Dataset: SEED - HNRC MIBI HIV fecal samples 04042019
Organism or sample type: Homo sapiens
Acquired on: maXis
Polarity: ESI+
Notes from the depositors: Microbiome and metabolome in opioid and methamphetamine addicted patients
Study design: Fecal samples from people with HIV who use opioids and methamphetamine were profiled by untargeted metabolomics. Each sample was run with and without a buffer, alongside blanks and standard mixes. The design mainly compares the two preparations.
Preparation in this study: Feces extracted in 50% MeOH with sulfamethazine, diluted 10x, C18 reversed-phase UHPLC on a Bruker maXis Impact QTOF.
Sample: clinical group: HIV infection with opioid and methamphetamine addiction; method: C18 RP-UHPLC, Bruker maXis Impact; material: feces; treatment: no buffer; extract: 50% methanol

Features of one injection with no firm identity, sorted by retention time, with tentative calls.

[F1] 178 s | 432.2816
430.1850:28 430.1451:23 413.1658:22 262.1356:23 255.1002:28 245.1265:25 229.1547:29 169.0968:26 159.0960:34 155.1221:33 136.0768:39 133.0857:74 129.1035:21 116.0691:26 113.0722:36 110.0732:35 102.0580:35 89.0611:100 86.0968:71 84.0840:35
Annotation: Tentative composition C18H42NO10+. This scan alone may not settle the call. Much of the strong signal is not assigned to this ion.

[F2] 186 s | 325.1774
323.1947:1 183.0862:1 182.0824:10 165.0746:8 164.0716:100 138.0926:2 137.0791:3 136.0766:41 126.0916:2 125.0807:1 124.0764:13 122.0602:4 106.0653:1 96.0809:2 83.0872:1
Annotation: Tentative composition C19H26NaO3+. Another ion of the same compound would help confirm this. Much of the strong signal is not assigned to this ion.

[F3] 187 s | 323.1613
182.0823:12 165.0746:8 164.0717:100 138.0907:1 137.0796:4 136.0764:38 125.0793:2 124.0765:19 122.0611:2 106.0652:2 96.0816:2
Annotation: Tentative composition C16H23N2O5+.
Peaks:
- 182.0823 C9H12NO3+
- 164.0717 C9H10NO2+
- 136.0764 C8H10NO+
- 124.0765 C7H10NO+

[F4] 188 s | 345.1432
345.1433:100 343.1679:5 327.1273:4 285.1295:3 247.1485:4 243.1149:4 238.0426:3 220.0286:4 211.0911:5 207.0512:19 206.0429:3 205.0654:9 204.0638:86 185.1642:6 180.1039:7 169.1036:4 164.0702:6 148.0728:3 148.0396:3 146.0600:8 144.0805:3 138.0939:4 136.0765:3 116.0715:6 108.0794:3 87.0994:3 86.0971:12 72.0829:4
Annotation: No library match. Formula: undetermined. By mass alone: 116.0715 C5H10NO2+, 86.0971 C5H12N+.

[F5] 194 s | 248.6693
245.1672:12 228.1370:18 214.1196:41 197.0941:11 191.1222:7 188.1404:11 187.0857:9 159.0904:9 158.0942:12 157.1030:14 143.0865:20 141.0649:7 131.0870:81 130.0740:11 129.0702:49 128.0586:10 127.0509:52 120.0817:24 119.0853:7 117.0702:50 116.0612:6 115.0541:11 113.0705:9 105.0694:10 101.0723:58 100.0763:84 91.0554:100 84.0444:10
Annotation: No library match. Formula: undetermined.

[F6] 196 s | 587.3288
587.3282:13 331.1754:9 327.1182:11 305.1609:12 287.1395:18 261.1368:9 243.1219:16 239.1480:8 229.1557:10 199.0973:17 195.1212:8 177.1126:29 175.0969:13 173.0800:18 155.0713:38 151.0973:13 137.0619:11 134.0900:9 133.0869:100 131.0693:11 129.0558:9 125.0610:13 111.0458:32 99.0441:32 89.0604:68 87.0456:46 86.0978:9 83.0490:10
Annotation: Tentative composition C26H51O14+.
Peaks:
- 587.3282 C26H51O14+ (precursor)
- 305.1609 C14H25O7+
- 199.0973 C10H15O4+
- 177.1126 C8H17O4+
- 175.0969 C8H15O4+
- 155.0713 C8H11O3+
- 151.0973 C6H15O4+
- 133.0869 C6H13O3+
- 129.0558 C6H9O3+
- 125.0610 C7H9O2+
- 99.0441 C5H7O2+
- 89.0604 C4H9O2+
- 83.0490 C5H7O+

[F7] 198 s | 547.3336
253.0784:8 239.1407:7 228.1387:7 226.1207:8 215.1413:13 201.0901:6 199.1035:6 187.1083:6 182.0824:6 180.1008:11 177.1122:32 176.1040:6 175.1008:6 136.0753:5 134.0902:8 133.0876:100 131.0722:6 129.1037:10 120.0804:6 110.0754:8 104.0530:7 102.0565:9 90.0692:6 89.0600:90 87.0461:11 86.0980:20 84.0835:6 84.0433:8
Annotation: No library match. Formula: undetermined. By mass alone: 133.0876 C6H13O3+, 129.1037 C6H13N2O+, 102.0565 C4H8NO2+, 89.0600 C4H9O2+. Often a marker: 133.0876 (polyethylene glycol unit), 89.0600 (polyethylene glycol unit); isomers are possible.

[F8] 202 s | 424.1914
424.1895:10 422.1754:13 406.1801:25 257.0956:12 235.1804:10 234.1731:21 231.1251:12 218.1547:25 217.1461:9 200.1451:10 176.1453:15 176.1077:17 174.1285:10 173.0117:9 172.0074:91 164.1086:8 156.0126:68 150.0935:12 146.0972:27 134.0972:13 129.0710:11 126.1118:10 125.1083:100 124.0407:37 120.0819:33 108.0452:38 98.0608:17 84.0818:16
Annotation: C20H30N3O5S+; most likely C20H29N3O5S as [M+H]+. No structure assigned. Likely class: Benzene and substituted derivatives.
Peaks:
- 424.1895 C20H30N3O5S+ (precursor)
- 406.1801 C20H28N3O4S+ loss of H2O
- 257.0956 C11H17N2O3S+
- 235.1804 C14H23N2O+
- 234.1731 C14H22N2O+•
- 231.1251 C11H19O5+
- 218.1547 C14H20NO+
- 200.1451 C14H18N+
- 176.1453 C12H18N+
- 176.1077 C11H14NO+
- 174.1285 C12H16N+
- 172.0074 C6H6NO3S+
- 164.1086 C10H14NO+
- 156.0126 C6H6NO2S+
- 146.0972 C10H12N+
- 134.0972 C9H12N+
- 129.0710 C10H9+
- 125.1083 C7H13N2+
- 124.0407 C6H6NO2+
- 120.0819 C8H10N+
- 108.0452 C6H6NO+
- 98.0608 C5H8NO+
- 84.0818 C5H10N+

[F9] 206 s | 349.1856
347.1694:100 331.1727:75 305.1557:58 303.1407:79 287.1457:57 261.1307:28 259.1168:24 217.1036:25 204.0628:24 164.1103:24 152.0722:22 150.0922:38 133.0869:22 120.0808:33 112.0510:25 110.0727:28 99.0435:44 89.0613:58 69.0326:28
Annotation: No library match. Formula: undetermined. By mass alone: 152.0722 C8H10NO2+, 133.0869 C6H13O3+, 120.0808 C8H10N+. Often a marker: 133.0869 (polyethylene glycol unit), 120.0808 (phenylalanine immonium); isomers are possible.

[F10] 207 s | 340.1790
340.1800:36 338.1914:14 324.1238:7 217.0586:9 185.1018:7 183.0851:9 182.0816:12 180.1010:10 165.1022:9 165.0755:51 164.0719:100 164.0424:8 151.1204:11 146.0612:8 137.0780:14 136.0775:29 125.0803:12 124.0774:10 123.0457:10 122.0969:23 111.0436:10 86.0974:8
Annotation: Tentative composition C14H30NO6S+. This scan alone may not settle the call.
Peaks:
- 340.1800 C14H30NO6S+ (precursor)
- 183.0851 C10H15OS+
- 182.0816 C9H12NO3+
- 164.0719 C9H10NO2+
- 146.0612 C9H8NO+
- 124.0774 C7H10NO+
- 122.0969 C8H12N+
- 86.0974 C5H12N+

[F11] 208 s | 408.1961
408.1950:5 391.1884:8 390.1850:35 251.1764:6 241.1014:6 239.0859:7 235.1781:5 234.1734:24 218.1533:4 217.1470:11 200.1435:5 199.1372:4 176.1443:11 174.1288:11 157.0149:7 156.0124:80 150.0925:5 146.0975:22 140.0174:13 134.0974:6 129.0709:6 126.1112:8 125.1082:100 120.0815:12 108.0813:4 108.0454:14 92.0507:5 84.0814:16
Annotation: Tentatively CC(C)(O)CN(CC(O)C(N)Cc1ccccc1)S(=O)(=O)c1ccc(N)cc1 (C20H29N3O4S, [M+H]+). Likely class: Benzene and substituted derivatives.
Peaks:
- 408.1950 C20H30N3O4S+ (precursor)
- 390.1850 C20H28N3O3S+ loss of H2O
- 251.1764 C14H23N2O2+
- 239.0859 C11H15N2O2S+
- 234.1734 C14H22N2O+•
- 217.1470 C14H19NO+•
- 200.1435 C14H18N+
- 176.1443 C12H18N+
- 174.1288 C12H16N+
- 156.0124 C6H6NO2S+
- 150.0925 C9H12NO+
- 146.0975 C10H12N+
- 140.0174 C6H6NOS+
- 134.0974 C9H12N+
- 129.0709 C10H9+
- 125.1082 C7H13N2+
- 120.0815 C8H10N+
- 108.0813 C7H10N+
- 108.0454 C6H6NO+
- 92.0507 C6H6N+
- 84.0814 C5H10N+
Chance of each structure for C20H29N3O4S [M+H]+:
- CC(C)(O)CN(CC(O)C(N)Cc1ccccc1)S(=O)(=O)c1ccc(N)cc1 54%
- something else 46%

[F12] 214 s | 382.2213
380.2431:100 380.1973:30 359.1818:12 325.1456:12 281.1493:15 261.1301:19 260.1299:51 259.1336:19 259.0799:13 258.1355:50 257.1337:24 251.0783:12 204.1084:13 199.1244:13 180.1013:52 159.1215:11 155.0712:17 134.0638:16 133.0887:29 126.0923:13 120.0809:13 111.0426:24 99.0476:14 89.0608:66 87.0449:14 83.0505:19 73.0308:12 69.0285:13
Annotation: Tentative composition C20H32NO6+. This scan alone may not settle the call.

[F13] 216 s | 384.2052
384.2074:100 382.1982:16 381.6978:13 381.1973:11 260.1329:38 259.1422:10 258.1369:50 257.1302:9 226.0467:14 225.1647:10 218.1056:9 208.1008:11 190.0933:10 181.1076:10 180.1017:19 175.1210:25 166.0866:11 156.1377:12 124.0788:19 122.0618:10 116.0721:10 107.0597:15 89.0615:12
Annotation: Tentative composition C23H27N3NaO+. This scan alone may not settle the call.

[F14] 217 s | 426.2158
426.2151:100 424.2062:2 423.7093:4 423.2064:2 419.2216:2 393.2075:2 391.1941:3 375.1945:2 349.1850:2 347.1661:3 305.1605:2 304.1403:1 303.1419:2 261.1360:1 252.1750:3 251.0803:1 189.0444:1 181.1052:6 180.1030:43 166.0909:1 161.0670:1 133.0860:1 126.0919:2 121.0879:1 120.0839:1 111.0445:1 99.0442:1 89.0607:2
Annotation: C22H28N5O4+; most likely C22H27N5O4 as [M+H]+. No structure assigned. This scan alone may not settle the call.
Peaks:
- 426.2151 C22H28N5O4+ (precursor)
- 252.1750 C18H22N+
- 180.1030 C10H14NO2+
- 126.0919 C7H12NO+

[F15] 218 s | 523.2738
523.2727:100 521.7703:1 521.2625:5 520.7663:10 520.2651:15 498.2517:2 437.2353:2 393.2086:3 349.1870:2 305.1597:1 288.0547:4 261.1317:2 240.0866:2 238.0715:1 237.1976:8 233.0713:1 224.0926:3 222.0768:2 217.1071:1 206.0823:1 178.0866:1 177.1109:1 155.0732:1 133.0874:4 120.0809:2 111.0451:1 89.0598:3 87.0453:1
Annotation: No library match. Formula: undetermined. By mass alone: 133.0874 C6H13O3+, 120.0809 C8H10N+, 111.0451 C6H7O2+, 89.0598 C4H9O2+, 87.0453 C4H7O2+. Often a marker: 133.0874 (polyethylene glycol unit), 89.0598 (polyethylene glycol unit); isomers are possible.

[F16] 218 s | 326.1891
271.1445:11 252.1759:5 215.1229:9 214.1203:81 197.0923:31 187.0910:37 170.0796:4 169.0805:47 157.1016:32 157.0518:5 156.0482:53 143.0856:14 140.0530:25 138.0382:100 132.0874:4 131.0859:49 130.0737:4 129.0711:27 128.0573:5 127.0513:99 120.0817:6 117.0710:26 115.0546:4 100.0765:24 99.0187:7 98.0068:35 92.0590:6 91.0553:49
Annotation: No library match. Formula: undetermined. By mass alone: 157.1016 C12H13+, 143.0856 C11H11+, 131.0859 C10H11+, 129.0711 C10H9+, 120.0817 C8H10N+, 117.0710 C9H9+, 100.0765 C5H10NO+, 99.0187 C3H3N2O2+, 91.0553 C7H7+. Often a marker: 91.0553 (benzyl or tropylium); isomers are possible.

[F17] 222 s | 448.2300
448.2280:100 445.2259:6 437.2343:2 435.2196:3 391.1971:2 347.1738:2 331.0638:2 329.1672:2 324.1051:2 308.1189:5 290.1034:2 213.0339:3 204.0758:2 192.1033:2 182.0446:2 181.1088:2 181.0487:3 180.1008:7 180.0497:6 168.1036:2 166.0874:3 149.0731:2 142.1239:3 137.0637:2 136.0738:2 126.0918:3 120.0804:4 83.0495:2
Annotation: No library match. Formula: undetermined. By mass alone: 168.1036 C9H14NO2+, 142.1239 C8H16NO+.

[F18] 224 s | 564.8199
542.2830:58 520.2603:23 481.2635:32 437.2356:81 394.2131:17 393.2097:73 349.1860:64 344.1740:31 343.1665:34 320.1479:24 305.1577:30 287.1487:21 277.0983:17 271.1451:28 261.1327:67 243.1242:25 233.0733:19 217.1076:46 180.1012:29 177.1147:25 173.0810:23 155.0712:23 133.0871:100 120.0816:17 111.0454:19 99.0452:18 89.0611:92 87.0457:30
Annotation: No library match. Formula: undetermined. By mass alone: 133.0871 C6H13O3+, 120.0816 C8H10N+, 111.0454 C6H7O2+, 99.0452 C5H7O2+, 89.0611 C4H9O2+. Often a marker: 133.0871 (polyethylene glycol unit), 120.0816 (phenylalanine immonium), 89.0611 (polyethylene glycol unit); isomers are possible.

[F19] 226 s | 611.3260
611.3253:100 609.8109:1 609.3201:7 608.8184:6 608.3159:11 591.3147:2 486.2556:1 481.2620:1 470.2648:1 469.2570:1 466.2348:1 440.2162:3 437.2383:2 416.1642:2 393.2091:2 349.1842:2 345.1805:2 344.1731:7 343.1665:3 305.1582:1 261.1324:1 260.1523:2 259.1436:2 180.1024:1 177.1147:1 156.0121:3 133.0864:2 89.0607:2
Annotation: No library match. Formula: undetermined. By mass alone: 89.0607 C4H9O2+.
